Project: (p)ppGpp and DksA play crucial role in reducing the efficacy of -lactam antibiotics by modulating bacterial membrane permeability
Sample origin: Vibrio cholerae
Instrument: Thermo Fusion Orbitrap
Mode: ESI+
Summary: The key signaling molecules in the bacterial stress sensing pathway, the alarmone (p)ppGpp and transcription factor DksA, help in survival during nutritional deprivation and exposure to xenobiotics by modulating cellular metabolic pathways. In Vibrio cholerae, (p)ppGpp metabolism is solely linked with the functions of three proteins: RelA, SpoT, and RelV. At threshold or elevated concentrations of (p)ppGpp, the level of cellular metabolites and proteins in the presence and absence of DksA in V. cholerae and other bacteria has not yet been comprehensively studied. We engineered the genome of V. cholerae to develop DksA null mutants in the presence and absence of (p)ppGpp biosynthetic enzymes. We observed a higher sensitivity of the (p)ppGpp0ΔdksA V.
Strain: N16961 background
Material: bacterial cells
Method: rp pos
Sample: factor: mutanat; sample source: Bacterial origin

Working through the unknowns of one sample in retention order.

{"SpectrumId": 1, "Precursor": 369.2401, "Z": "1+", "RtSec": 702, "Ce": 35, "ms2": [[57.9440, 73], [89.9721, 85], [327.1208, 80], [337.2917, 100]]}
Composition C19H38KO4+; not identified further. This ion alone may not settle the call.

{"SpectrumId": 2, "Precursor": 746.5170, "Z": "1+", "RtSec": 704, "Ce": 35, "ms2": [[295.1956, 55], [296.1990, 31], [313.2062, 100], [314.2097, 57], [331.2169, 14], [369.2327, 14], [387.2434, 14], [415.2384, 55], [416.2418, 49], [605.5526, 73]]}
Formula: undetermined. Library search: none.

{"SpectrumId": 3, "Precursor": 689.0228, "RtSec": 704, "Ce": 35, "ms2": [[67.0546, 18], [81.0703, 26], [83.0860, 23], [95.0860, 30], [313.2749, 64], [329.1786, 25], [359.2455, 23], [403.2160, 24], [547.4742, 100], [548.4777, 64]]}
By mass alone: 95.0860 C7H11+, 83.0860 C6H11+, 81.0703 C6H9+, 67.0546 C5H7+. Formula: undetermined. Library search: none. The spectrum may be mixed.

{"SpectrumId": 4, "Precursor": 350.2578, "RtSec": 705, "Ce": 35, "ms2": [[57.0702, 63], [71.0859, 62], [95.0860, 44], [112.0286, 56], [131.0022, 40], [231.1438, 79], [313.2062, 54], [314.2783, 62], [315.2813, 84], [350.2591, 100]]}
Reads as multiply charged ion. This ion alone may not settle the call. Confidence 0.90. The spectrum may be mixed.

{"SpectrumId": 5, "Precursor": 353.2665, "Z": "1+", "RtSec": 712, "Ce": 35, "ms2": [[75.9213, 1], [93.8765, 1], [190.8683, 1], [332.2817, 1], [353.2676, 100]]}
Composition C19H38NaO4+; not identified further. This ion alone may not settle the call.

{"SpectrumId": 6, "Precursor": 331.2844, "Z": "1+", "RtSec": 766, "Ce": 35, "ms2": [[57.0701, 79, "C4H9+"], [67.0545, 34, "C5H7+"], [71.0857, 66, "C5H11+"], [81.0701, 66, "C6H9+"], [85.1015, 43, "C6H13+"], [95.0858, 65, "C7H11+"], [109.1014, 29, "C8H13+"], [149.9701, 29], [149.9965, 31], [313.2746, 100, "C19H37O3+ (loss of H2O)"]]}
Tentatively the lipid MG 16:0 (C19H38O4, [M+H]+). Confidence 0.57.
